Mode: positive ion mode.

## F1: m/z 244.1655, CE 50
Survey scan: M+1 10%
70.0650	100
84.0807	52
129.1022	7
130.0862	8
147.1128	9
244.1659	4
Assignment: [M+H]+ of C11H21N3O3; a weak lead is Lysylproline, NCCCCC(N)C(=O)N1CCCC1C(=O)O or something close to it. Likely class: Carboxylic acids and derivatives. Retention 776 s.
Peak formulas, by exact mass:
244.1659: C11H22N3O3+ (precursor)
147.1128: C6H15N2O2+ loss of C5H7NO
130.0862: C6H12NO2+ loss of C5H10N2O
129.1022: C6H13N2O+ loss of C5H9NO2
84.0807: C5H10N+ loss of C6H12N2O3
70.0650: C4H8N+ loss of C7H14N2O3
Structure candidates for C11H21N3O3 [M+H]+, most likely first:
Lysylproline, NCCCCC(N)C(=O)N1CCCC1C(=O)O 0.17
prolyllysine, NCCCCC(NC(=O)C1CCCN1)C(=O)O 0.14
other 0.69

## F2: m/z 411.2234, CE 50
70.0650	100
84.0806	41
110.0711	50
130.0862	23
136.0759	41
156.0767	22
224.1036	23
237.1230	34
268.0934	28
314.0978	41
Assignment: [M+H]+ of C19H30N4O6; a weak lead is Thr-Tyr-Lys, CC(O)C(N)C(=O)NC(Cc1ccc(O)cc1)C(=O)NC(CCCCN)C(=O)O or something close to it. Likely class: Polypeptides. The spectrum may be mixed. Retention 773 s.
Peak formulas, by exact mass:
268.0934: C11H14N3O5+ loss of C8H17NO
237.1230: C12H17N2O3+ loss of C7H14N2O3
224.1036: C10H14N3O3+ loss of C9H17NO3
156.0767: C6H10N3O2+
136.0759: C8H10NO+
130.0862: C6H12NO2+
110.0711: C5H8N3+
84.0806: C5H10N+
70.0650: C4H8N+
Structure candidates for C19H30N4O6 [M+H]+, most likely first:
Thr-Tyr-Lys, CC(O)C(N)C(=O)NC(Cc1ccc(O)cc1)C(=O)NC(CCCCN)C(=O)O 0.51
other 0.49

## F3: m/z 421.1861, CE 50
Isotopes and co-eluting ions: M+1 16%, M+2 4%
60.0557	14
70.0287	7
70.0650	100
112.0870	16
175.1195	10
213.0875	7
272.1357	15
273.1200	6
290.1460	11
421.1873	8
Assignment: [M+H]+ of C15H28N6O6S; a weak lead is Arg-Asp-Met, CSCCC(NC(=O)C(CC(=O)O)NC(=O)C(N)CCCN=C(N)N)C(=O)O or something close to it. Likely class: Polypeptides. Retention 772 s.
Peak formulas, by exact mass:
421.1873: C15H29N6O6S+ (precursor)
290.1460: C10H20N5O5+ loss of C5H9NOS
273.1200: C10H17N4O5+ loss of C5H12N2OS
272.1357: C10H18N5O4+ loss of C5H11NO2S
175.1195: C6H15N4O2+
112.0870: C5H10N3+
70.0650: C4H8N+
70.0287: C3H4NO+
Structure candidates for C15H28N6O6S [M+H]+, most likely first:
Arg-Asp-Met, CSCCC(NC(=O)C(CC(=O)O)NC(=O)C(N)CCCN=C(N)N)C(=O)O 0.59
other 0.41

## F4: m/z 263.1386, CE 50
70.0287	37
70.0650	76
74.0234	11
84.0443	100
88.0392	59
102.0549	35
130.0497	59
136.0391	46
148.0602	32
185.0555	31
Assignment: Ion formula probably C14H19N2O3+. A better scan would help confirm this. The spectrum may be mixed. Retention 774 s.
Peak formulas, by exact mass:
136.0391: C7H6NO2+ loss of C7H13NO
130.0497: C5H8NO3+ loss of C9H11N
102.0549: C4H8NO2+ loss of C10H11NO
88.0392: C3H6NO2+ loss of C11H13NO
84.0443: C4H6NO+ loss of C10H13NO2
74.0234: C2H4NO2+ loss of C12H15NO
70.0650: C4H8N+ loss of C10H11NO3
70.0287: C3H4NO+ loss of C11H15NO2

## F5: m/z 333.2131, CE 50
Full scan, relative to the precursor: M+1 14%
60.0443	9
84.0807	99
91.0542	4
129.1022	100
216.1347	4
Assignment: [M+H]+ of C14H28N4O5; a weak lead is Ser-Lys-Val, CC(C)C(NC(=O)C(CCCCN)NC(=O)C(N)CO)C(=O)O or something close to it. Likely class: Polypeptides. Retention 776 s.
Peak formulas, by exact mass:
216.1347: C9H18N3O3+ loss of C5H11NO2
129.1022: C6H13N2O+
91.0542: C7H7+
84.0807: C5H10N+
60.0443: C2H6NO+
Structure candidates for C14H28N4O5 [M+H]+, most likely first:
Ser-Lys-Val, CC(C)C(NC(=O)C(CCCCN)NC(=O)C(N)CO)C(=O)O 0.57
other 0.43

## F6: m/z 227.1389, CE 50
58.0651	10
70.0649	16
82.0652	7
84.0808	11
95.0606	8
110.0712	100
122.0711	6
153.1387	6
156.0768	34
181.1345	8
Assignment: Likely formula C11H18N2O3 ([M+H]+, ion C11H19N2O3+). The spectrum may be mixed. Retention 776 s.

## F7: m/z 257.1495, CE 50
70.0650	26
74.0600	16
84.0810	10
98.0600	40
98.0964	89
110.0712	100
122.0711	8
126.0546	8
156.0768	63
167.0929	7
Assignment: Ion formula probably C12H21N2O4+. Likely class: Carboxylic acids and derivatives. A better scan would help confirm this. The spectrum may be mixed. Retention 774 s.
Peak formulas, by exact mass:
126.0546: C6H8NO2+ loss of C6H13NO2
98.0964: C6H12N+ loss of C6H9NO4
98.0600: C5H8NO+ loss of C7H13NO3
84.0810: C5H10N+ loss of C7H11NO4
74.0600: C3H8NO+ loss of C9H13NO3
70.0650: C4H8N+ loss of C8H13NO4

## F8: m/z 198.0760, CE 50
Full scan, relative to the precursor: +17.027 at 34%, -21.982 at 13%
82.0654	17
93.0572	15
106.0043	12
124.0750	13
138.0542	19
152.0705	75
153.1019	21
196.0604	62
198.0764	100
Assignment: Likely formula C9H11NO4 ([M+H]+, ion C9H12NO4+). Retention 775 s.
Peak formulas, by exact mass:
198.0764: C9H12NO4+ (precursor)
152.0705: C8H10NO2+ loss of CH2O2
138.0542: C7H8NO2+ loss of C2H4O2
124.0750: C7H10NO+ loss of C2H2O3
93.0572: C6H7N+•
82.0654: C5H8N+ loss of C4H4O4

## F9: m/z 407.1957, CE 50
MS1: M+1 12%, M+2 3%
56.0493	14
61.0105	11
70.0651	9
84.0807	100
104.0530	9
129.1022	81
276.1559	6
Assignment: [M+H]+ of C16H30N4O6S; a weak lead is Lys-Glu-Met, CSCCC(NC(=O)C(CCC(=O)O)NC(=O)C(N)CCCCN)C(=O)O or something close to it. Likely class: Polypeptides. Retention 774 s.
Peak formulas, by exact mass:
276.1559: C11H22N3O5+ loss of C5H9NOS
129.1022: C6H13N2O+
104.0530: C4H10NS+
84.0807: C5H10N+
70.0651: C4H8N+
61.0105: C2H5S+
56.0493: C3H6N+
Structure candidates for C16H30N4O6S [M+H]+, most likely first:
Lys-Glu-Met, CSCCC(NC(=O)C(CCC(=O)O)NC(=O)C(N)CCCCN)C(=O)O 0.61
other 0.39

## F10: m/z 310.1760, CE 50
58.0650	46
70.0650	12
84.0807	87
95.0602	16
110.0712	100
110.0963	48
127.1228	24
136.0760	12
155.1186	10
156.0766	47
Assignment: Likely formula C15H23N3O4 ([M+H]+, ion C15H24N3O4+). The spectrum may be mixed. Retention 776 s.
Peak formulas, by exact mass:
156.0766: C6H10N3O2+ loss of C9H14O2
155.1186: C8H15N2O+ loss of C7H9NO3
136.0760: C8H10NO+ loss of C7H14N2O3
127.1228: C7H15N2+ loss of C8H9NO4
110.0963: C7H12N+
110.0712: C5H8N3+
95.0602: C5H7N2+
84.0807: C5H10N+
70.0650: C4H8N+
58.0650: C3H8N+

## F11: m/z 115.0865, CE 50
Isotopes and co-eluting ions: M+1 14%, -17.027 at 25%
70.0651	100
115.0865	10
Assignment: Ion formula C5H11N2O+; adduct and structure open. Retention 775 s.
Peak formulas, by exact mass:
115.0865: C5H11N2O+ (precursor)
70.0651: C4H8N+ loss of CH3NO
Structure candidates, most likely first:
Ornithine, NCCCC(N)C(=O)O as [M+H-H2O]+ 0.30
prolinamide, NC(=O)C1CCCN1 as [M+H]+ 0.07
3-aminopiperidin-2-one, NC1CCCNC1=O as [M+H]+ 0.04
other 0.59

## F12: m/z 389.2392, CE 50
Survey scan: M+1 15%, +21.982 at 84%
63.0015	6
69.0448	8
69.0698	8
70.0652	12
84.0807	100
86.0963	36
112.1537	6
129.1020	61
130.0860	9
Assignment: [M+H]+ of C17H32N4O6; a weak lead is Lys-Ile-Glu, CCC(C)C(NC(=O)C(N)CCCCN)C(=O)NC(CCC(=O)O)C(=O)O or something close to it. Likely class: Polypeptides. Retention 774 s.
Peak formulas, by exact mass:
130.0860: C6H12NO2+
129.1020: C6H13N2O+
86.0963: C5H12N+
84.0807: C5H10N+
70.0652: C4H8N+
69.0698: C5H9+
69.0448: C3H5N2+
Structure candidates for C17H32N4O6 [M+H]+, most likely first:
Lys-Ile-Glu, CCC(C)C(NC(=O)C(N)CCCCN)C(=O)NC(CCC(=O)O)C(=O)O 0.30
Lys-Leu-Glu, CC(C)CC(NC(=O)C(N)CCCCN)C(=O)NC(CCC(=O)O)C(=O)O 0.11
other 0.59

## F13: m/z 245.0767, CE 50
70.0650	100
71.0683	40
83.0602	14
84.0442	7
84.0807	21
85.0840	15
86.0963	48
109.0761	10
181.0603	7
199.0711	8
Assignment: Likely formula C9H12N2O6 ([M+H]+, ion C9H13N2O6+). Likely class: Carboxylic acids and derivatives. The spectrum may be mixed. Retention 773 s.
Peak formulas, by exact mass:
199.0711: C8H11N2O4+ loss of CH2O2
181.0603: C8H9N2O3+ loss of CH2O2 + H2O
109.0761: C6H9N2+ loss of C3H4O6
84.0807: C5H10N+ loss of C4H3NO6
84.0442: C4H6NO+ loss of C5H7NO5
83.0602: C4H7N2+ loss of C5H6O6
70.0650: C4H8N+ loss of C5H5NO6

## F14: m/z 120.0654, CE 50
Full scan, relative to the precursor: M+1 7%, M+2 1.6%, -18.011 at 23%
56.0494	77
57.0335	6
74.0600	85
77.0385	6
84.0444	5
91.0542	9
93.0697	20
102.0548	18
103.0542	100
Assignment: Ion formula C4H10NO3+; adduct and structure open. Likely class: Carboxylic acids and derivatives. Retention 776 s.
Peak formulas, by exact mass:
102.0548: C4H8NO2+ loss of H2O
84.0444: C4H6NO+ loss of 2 H2O
74.0600: C3H8NO+ loss of CH2O2
57.0335: C3H5O+ loss of CH5NO2
56.0494: C3H6N+ loss of CH2O2 + H2O

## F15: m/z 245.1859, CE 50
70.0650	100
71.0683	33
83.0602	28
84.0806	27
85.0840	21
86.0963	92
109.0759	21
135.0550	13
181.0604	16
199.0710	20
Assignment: Likely formula C12H24N2O3 ([M+H]+, ion C12H25N2O3+). Likely class: Carboxylic acids and derivatives. The spectrum may be mixed. Retention 775 s.
Peak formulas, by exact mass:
109.0759: C6H9N2+ loss of C6H16O3
86.0963: C5H12N+ loss of C7H13NO3
84.0806: C5H10N+ loss of C7H15NO3
83.0602: C4H7N2+ loss of C8H18O3
70.0650: C4H8N+ loss of C8H17NO3

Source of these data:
Organism: Escherichia coli
Instrument: Thermo Orbitrap Exploris 240
Strain: clinical isolate
Time: 0 h
Dose: 4x MIC
Material: culture supernatant
Data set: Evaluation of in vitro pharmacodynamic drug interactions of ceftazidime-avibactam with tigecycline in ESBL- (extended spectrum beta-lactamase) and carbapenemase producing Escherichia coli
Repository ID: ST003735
